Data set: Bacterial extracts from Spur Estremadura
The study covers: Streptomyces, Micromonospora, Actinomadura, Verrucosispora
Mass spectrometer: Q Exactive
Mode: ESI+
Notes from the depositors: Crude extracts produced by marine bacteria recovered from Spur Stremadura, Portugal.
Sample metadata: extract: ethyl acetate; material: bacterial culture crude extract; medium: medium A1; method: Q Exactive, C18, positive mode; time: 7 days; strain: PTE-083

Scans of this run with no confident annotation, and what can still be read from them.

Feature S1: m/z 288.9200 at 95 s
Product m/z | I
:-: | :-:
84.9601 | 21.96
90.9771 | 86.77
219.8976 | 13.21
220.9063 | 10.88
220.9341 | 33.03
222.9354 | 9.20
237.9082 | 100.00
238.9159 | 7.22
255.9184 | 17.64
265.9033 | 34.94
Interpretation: Reads as inorganic or metal-containing ion. Confidence 0.80.

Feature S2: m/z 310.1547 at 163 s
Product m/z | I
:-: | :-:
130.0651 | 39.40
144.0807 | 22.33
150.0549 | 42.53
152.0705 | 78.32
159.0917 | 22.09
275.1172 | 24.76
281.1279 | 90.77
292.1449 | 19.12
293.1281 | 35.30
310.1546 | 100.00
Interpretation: Tentatively Cc1ncc(CO)c(C2NCCc3c2[nH]c2ccccc32)c1O or a related isomer (C18H19N3O2, [M+H]+). Class: Harmala alkaloids. Confidence 0.51.
Candidates for C18H19N3O2 [M+H]+, with the chance of each: Cc1ncc(CO)c(C2NCCc3c2[nH]c2ccccc32)c1O 0.39; Cc1ncc(CO)c(C=NCCc2c[nH]c3ccccc23)c1O 0.06; none of these 0.55
Assigned peaks: 130.0651 = C9H8N+; 144.0807 = C10H10N+; 150.0549 = C8H8NO2+; 152.0705 = C8H10NO2+; 159.0917 = C10H11N2+; 275.1172 = C18H15N2O+ loss of H2O + NH3; 281.1279 = C17H17N2O2+ loss of CH3N; 292.1449 = C18H18N3O+ loss of H2O; 293.1281 = C18H17N2O2+ loss of NH3; 310.1546 = C18H20N3O2+ precursor

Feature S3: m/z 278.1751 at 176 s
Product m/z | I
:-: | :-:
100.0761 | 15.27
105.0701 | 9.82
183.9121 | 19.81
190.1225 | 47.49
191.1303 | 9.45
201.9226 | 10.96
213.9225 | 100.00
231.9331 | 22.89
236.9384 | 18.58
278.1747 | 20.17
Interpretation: Small ions: 105.0701 C8H9+, 100.0761 C5H10NO+. No confident formula. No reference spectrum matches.

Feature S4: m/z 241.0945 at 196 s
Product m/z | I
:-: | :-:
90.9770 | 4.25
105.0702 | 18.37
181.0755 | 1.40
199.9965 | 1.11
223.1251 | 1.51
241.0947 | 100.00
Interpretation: Ion formula probably C12H14N2NaO2+. Confidence 0.51.
Assigned peaks: 105.0702 = C8H9+; 181.0755 = C12H9N2+ loss of H5NaO2; 241.0947 = C12H14N2NaO2+ precursor

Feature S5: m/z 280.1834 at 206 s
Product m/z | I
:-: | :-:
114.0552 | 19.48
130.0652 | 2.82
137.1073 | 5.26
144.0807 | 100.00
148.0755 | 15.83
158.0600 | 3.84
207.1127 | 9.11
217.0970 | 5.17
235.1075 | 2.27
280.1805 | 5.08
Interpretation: Small ions: 137.1073 C8H13N2+. No confident formula. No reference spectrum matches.

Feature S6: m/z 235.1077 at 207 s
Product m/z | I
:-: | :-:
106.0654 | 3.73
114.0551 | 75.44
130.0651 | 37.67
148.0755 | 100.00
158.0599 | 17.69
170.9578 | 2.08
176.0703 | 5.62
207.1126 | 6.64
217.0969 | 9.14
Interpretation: [M+H]+ of C12H14N2O3; best candidate, uncertain: N-[3-(2-formamidophenyl)-3-oxopropyl]acetamide, CC(=O)NCCC(=O)c1ccccc1NC=O. Class: Organooxygen compounds. Confidence 0.64.
Candidates for C12H14N2O3 [M+H]+, with the chance of each: N-[3-(2-formamidophenyl)-3-oxopropyl]acetamide, CC(=O)NCCC(=O)c1ccccc1NC=O 0.64; none of these 0.36
Assigned peaks: 114.0551 = C5H8NO2+; 130.0651 = C9H8N+; 148.0755 = C9H10NO+ loss of C3H5NO2; 158.0599 = C10H8NO+ loss of C2H7NO2; 176.0703 = C10H10NO2+ loss of C2H5NO; 207.1126 = C11H15N2O2+ loss of CO; 217.0969 = C12H13N2O2+ loss of H2O

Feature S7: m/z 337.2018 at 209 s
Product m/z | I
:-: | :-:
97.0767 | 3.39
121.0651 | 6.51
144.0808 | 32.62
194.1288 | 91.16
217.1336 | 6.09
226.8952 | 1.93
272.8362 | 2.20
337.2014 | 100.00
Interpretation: Tentative formulas, best first: C20H25N4O+, score 0.82. Top candidate: [M+H]+ of C20H24N4O. Assuming C20H25N4O+: assigned ions: 217.1336 C13H17N2O+, 194.1288 C10H16N3O+, 144.0808 C10H10N+, 121.0651 C8H9O+. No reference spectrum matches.

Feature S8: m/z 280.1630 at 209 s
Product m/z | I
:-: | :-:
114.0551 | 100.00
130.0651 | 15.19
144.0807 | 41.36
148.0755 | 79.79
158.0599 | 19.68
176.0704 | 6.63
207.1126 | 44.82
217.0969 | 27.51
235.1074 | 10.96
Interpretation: Small ions: 114.0551 C5H8NO2+. No confident formula. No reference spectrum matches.

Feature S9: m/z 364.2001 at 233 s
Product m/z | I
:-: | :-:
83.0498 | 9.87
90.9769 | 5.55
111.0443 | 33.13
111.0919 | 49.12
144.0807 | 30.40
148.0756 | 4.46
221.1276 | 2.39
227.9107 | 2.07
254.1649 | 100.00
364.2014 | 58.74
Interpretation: Small ions: 144.0807 C10H10N+, 111.0919 C6H11N2+, 111.0443 C6H7O2+, 83.0498 C5H7O+. No confident formula. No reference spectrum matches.

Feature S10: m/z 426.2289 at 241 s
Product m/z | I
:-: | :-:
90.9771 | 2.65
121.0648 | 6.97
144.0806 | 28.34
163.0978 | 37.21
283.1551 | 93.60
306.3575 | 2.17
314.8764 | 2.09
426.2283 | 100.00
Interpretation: Ion formula probably C26H28N5O+. Confidence 0.73.
Candidates for C26H27N5O [M+H]+, with the chance of each: C=C(C=c1c(NC(C)c2cccc(C#N)c2C)nnc(C)c1=CC)c1ccc(=O)n(C)c1 0.14; none of these 0.86
Assigned peaks: 121.0648 = C8H9O+; 144.0806 = C10H10N+; 163.0978 = C8H11N4+; 283.1551 = C16H19N4O+; 426.2283 = C26H28N5O+ precursor

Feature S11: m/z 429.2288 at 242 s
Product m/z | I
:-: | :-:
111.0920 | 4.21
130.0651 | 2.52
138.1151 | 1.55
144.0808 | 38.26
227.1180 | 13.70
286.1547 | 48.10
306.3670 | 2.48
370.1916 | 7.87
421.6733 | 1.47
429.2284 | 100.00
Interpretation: Ion C26H29N4O2+, likely [M+H]+ of C26H28N4O2; structure open. Confidence 0.80.
Assigned peaks: 111.0920 = C6H11N2+; 130.0651 = C9H8N+; 144.0808 = C10H10N+; 227.1180 = C14H15N2O+; 286.1547 = C16H20N3O2+; 370.1916 = C24H24N3O+ loss of C2H5NO; 429.2284 = C26H29N4O2+ precursor

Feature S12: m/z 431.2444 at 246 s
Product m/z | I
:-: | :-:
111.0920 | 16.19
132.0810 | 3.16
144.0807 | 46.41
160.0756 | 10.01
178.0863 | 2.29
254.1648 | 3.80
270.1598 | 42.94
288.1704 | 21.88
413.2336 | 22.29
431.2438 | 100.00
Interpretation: Ion C26H31N4O2+, likely [M+H]+ of C26H30N4O2; structure open. Confidence 0.86.
Assigned peaks: 111.0920 = C6H11N2+; 132.0810 = C9H10N+; 144.0807 = C10H10N+; 160.0756 = C10H10NO+; 178.0863 = C10H12NO2+; 254.1648 = C16H20N3+; 270.1598 = C16H20N3O+; 288.1704 = C16H22N3O2+; 413.2336 = C26H29N4O+ loss of H2O; 431.2438 = C26H31N4O2+ precursor

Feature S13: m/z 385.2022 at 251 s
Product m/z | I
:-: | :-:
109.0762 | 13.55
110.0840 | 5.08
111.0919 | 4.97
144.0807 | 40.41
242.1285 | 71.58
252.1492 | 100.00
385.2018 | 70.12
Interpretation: Ion C24H25N4O+, likely [M+H]+ of C24H24N4O; structure open. Confidence 0.73.
Candidates, with the chance of each: N,N'-bis[2-(1H-indol-3-yl)ethyl]butanediamide, O=C(CCC(=O)NCCc1c[nH]c2ccccc12)NCCc1c[nH]c2ccccc12 as [M+H-H2O]+ 0.13; CCN(C(=O)c1ccnc(NCCc2c[nH]c3ccccc23)c1)c1ccccc1 as [M+H]+ 0.03; none of these 0.84
Assigned peaks: 109.0762 = C6H9N2+; 111.0919 = C6H11N2+; 144.0807 = C10H10N+; 242.1285 = C14H16N3O+; 252.1492 = C16H18N3+; 385.2018 = C24H25N4O+ precursor

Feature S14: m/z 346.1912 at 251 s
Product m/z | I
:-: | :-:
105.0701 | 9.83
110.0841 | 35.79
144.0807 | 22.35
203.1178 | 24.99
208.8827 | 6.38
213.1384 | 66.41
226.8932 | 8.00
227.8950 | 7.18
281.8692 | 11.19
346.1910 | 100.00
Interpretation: Ion C22H24N3O+, likely [M+H]+ of C22H23N3O; structure open. Confidence 0.80.
Assigned peaks: 105.0701 = C8H9+; 144.0807 = C10H10N+; 203.1178 = C12H15N2O+; 213.1384 = C14H17N2+; 346.1910 = C22H24N3O+ precursor

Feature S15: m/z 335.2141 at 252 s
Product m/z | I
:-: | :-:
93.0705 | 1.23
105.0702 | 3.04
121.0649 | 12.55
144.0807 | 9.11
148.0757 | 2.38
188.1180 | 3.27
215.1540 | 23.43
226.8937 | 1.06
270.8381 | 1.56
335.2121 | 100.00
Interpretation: Ion C22H27N2O+, likely [M+H]+ of C22H26N2O; structure open. Confidence 0.73.
Assigned peaks: 93.0705 = C7H9+; 105.0702 = C8H9+; 121.0649 = C8H9O+; 144.0807 = C10H10N+; 148.0757 = C9H10NO+; 215.1540 = C14H19N2+; 335.2121 = C22H27N2O+ precursor

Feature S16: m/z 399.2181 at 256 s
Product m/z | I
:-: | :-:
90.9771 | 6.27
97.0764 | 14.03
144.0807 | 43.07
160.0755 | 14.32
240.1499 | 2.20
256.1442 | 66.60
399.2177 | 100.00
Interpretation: Ion C25H27N4O+, likely [M+H]+ of C25H26N4O; structure open. Confidence 0.76.
Candidates for C25H26N4O [M+H]+, with the chance of each: C=C(C)C(O)c1cc(Nc2ccc(NCCc3c[nH]c4ccccc34)cc2)ccn1 0.12; O=C(NCCCc1ccccc1)c1cc(NCCc2c[nH]c3ccccc23)ccn1 0.04; none of these 0.84
Assigned peaks: 97.0764 = C5H9N2+; 144.0807 = C10H10N+; 160.0755 = C10H10NO+; 256.1442 = C15H18N3O+; 399.2177 = C25H27N4O+ precursor

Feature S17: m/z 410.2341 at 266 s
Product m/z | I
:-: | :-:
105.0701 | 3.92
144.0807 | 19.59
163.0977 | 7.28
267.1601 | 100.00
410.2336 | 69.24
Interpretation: Ion C26H28N5+, likely [M+H]+ of C26H27N5; structure open. Confidence 0.82.
Assigned peaks: 144.0807 = C10H10N+; 163.0977 = C8H11N4+; 267.1601 = C16H19N4+; 410.2336 = C26H28N5+ precursor

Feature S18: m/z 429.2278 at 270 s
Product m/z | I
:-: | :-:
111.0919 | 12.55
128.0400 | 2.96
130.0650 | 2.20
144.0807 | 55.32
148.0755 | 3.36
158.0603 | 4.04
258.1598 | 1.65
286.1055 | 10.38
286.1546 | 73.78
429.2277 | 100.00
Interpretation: Ion C26H29N4O2+, likely [M+H]+ of C26H28N4O2; structure open. Confidence 0.81.
Assigned peaks: 111.0919 = C6H11N2+; 144.0807 = C10H10N+; 148.0755 = C9H10NO+; 158.0603 = C10H8NO+; 286.1546 = C16H20N3O2+; 429.2277 = C26H29N4O2+ precursor

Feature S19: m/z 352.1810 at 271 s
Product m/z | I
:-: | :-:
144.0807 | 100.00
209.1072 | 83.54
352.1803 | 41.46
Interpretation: Ion C24H22N3+, likely [M+H]+ of C24H21N3; structure open. Confidence 0.81.
Candidates for C24H21N3 [M+H]+, with the chance of each: N-[2-(1H-indol-3-yl)ethyl]-4-methylacridin-9-amine, Cc1cccc2c(NCCc3c[nH]c4ccccc34)c3ccccc3nc12 0.46; 1-[3-(2-methylphenyl)phenyl]-2-naphthalen-1-ylguanidine, Cc1ccccc1-c1cccc(NC(N)=Nc2cccc3ccccc23)c1 0.04; none of these 0.50
Assigned peaks: 144.0807 = C10H10N+; 209.1072 = C14H13N2+; 352.1803 = C24H22N3+ precursor

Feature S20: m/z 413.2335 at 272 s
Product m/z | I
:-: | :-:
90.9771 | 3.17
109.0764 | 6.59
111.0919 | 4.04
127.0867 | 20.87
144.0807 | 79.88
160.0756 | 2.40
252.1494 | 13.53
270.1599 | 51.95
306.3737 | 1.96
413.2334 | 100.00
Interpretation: Ion C26H29N4O+, likely [M+H]+ of C26H28N4O; structure open. Confidence 0.73.
Assigned peaks: 109.0764 = C6H9N2+; 111.0919 = C6H11N2+; 127.0867 = C6H11N2O+; 144.0807 = C10H10N+; 252.1494 = C16H18N3+; 270.1599 = C16H20N3O+; 413.2334 = C26H29N4O+ precursor

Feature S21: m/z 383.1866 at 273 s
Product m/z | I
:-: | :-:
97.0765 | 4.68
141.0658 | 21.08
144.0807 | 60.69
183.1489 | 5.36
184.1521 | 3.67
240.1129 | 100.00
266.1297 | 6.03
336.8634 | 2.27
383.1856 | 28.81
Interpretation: Small ions: 144.0807 C10H10N+, 141.0658 C6H9N2O2+. Tentative formulas, best first: C16H27N6O3S+, score 0.08. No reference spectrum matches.

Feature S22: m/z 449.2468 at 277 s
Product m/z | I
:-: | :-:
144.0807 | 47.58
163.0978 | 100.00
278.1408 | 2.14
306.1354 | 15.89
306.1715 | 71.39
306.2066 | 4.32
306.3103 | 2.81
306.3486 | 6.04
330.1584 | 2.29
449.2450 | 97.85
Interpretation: Ion formula probably C28H29N6+. Confidence 0.67.
Candidates for C28H28N6 [M+H]+, with the chance of each: CCC(C)c1cnc2c(NCCc3c[nH]c4ccccc34)cc(-c3cnc4ccccn34)cn12 0.15; CN(Cc1cnc(CN(C)Cc2ccc3ccccc3n2)cn1)Cc1ccc2ccccc2n1 0.04; none of these 0.81
Assigned peaks: 144.0807 = C10H10N+; 163.0978 = C8H11N4+; 306.1715 = C18H20N5+; 449.2450 = C28H29N6+ precursor

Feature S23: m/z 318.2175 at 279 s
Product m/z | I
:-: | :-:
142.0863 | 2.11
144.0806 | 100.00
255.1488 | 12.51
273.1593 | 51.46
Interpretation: Ion formula probably C18H28N3O2+. Confidence 0.51.
Assigned peaks: 144.0806 = C10H10N+; 255.1488 = C16H19N2O+ loss of C2H9NO; 273.1593 = C16H21N2O2+ loss of C2H7N

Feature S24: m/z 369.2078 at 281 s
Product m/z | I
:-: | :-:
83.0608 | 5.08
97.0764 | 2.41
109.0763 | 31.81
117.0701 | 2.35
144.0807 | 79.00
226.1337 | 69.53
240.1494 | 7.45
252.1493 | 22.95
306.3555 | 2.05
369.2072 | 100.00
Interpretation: Ion C24H25N4+, likely [M+H]+ of C24H24N4; structure open. Class: Indoles and derivatives. Confidence 0.88.
Assigned peaks: 83.0608 = C4H7N2+; 109.0763 = C6H9N2+; 144.0807 = C10H10N+; 226.1337 = C14H16N3+; 240.1494 = C15H18N3+; 252.1493 = C16H18N3+; 369.2072 = C24H25N4+ precursor

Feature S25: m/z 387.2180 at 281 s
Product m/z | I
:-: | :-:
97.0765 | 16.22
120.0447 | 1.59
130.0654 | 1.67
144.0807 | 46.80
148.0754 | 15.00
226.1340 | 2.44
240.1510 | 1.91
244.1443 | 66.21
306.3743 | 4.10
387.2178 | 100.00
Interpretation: Ion formula probably C24H27N4O+. Confidence 0.77.
Assigned peaks: 97.0765 = C5H9N2+; 144.0807 = C10H10N+; 148.0754 = C9H10NO+; 244.1443 = C14H18N3O+; 387.2178 = C24H27N4O+ precursor

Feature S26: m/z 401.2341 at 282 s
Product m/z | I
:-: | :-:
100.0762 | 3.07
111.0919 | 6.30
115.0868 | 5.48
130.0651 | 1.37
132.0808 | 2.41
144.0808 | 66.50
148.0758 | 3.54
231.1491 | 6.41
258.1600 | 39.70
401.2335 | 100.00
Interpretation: Ion C25H29N4O+, likely [M+H]+ of C25H28N4O; structure open. Confidence 0.90.
Assigned peaks: 100.0762 = C5H10NO+; 111.0919 = C6H11N2+; 115.0868 = C5H11N2O+; 144.0808 = C10H10N+; 148.0758 = C9H10NO+; 231.1491 = C14H19N2O+; 258.1600 = C15H20N3O+; 401.2335 = C25H29N4O+ precursor

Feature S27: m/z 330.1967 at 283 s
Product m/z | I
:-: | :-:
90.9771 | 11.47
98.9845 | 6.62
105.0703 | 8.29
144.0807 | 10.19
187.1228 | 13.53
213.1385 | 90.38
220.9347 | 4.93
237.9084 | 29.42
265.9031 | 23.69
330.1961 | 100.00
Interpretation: Ion formula probably C22H24N3+. Confidence 0.58.
Assigned peaks: 105.0703 = C8H9+; 144.0807 = C10H10N+; 187.1228 = C12H15N2+; 213.1385 = C14H17N2+; 330.1961 = C22H24N3+ precursor

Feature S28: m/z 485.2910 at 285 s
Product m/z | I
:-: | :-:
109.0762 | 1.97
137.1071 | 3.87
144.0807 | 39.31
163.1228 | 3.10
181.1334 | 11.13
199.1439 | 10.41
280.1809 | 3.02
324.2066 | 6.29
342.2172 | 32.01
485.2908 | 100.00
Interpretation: Ion formula probably C30H37N4O2+. Confidence 0.81.
Assigned peaks: 109.0762 = C6H9N2+; 137.1071 = C8H13N2+; 144.0807 = C10H10N+; 163.1228 = C10H15N2+; 181.1334 = C10H17N2O+; 199.1439 = C10H19N2O2+; 280.1809 = C18H22N3+; 324.2066 = C20H26N3O+; 342.2172 = C20H28N3O2+; 485.2908 = C30H37N4O2+ precursor

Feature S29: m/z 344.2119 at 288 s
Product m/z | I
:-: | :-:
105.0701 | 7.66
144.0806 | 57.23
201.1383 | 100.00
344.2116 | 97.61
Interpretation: [M]+ of C23H26N3; best candidate, uncertain: Cc1c(C)[n+](CCc2c[nH]c3ccccc23)cn1CCc1ccccc1. Class: Indoles and derivatives. Confidence 0.56.
Candidates for C23H26N3 [M]+, with the chance of each: Cc1c(C)[n+](CCc2c[nH]c3ccccc23)cn1CCc1ccccc1 0.56; none of these 0.44
Assigned peaks: 105.0701 = C8H9+; 144.0806 = C10H10N+; 201.1383 = C13H17N2+; 344.2116 = C23H26N3+ precursor

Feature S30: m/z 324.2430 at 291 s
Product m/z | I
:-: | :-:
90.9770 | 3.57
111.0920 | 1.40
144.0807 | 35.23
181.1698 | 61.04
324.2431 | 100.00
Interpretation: Ion formula probably C21H30N3+. Confidence 0.82.
Assigned peaks: 144.0807 = C10H10N+; 181.1698 = C11H21N2+; 324.2431 = C21H30N3+ precursor

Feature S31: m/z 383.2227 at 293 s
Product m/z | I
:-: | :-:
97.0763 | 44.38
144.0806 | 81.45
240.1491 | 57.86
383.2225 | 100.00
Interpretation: Ion formula probably C25H27N4+. Confidence 0.81.
Candidates for C25H27N4 [M]+, with the chance of each: Cc1c(C)[n+](CCc2c[nH]c3ccccc23)cn1CCc1c[nH]c2ccccc12 0.30; none of these 0.70
Assigned peaks: 97.0763 = C5H9N2+; 144.0806 = C10H10N+; 240.1491 = C15H18N3+; 383.2225 = C25H27N4+ precursor

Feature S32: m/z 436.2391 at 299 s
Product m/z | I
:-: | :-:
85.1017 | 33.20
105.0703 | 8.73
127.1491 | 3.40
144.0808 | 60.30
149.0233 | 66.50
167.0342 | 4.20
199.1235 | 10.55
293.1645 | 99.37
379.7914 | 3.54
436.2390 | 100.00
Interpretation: Small ions: 144.0808 C10H10N+, 105.0703 C8H9+, 85.1017 C6H13+. Tentative formulas, best first: C24H35N3NaOS+, score 0.11. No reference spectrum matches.

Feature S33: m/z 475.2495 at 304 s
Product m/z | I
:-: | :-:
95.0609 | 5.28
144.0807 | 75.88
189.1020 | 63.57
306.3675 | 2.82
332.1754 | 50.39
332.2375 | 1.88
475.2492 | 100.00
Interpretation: Small ions: 144.0807 C10H10N+, 95.0609 C5H7N2+. Tentative formulas, best first: C31H31N4O+, score 0.25. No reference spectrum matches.

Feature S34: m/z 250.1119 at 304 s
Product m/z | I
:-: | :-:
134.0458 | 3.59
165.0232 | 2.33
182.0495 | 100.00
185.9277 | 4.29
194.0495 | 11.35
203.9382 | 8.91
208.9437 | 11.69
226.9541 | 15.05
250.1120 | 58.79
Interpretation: [M+H]+ of C11H15N5S; best candidate, uncertain: N-(3-methylbut-2-enyl)-2-methylsulfanyl-7H-purin-6-amine, CSc1nc(NCC=C(C)C)c2[nH]cnc2n1. Confidence 0.58.
Candidates for C11H15N5S [M+H]+, with the chance of each: N-(3-methylbut-2-enyl)-2-methylsulfanyl-7H-purin-6-amine, CSc1nc(NCC=C(C)C)c2[nH]cnc2n1 0.58; none of these 0.42
Assigned peaks: 182.0495 = C6H8N5S+ loss of C5H8; 194.0495 = C7H8N5S+ loss of C4H8; 250.1120 = C11H16N5S+ precursor
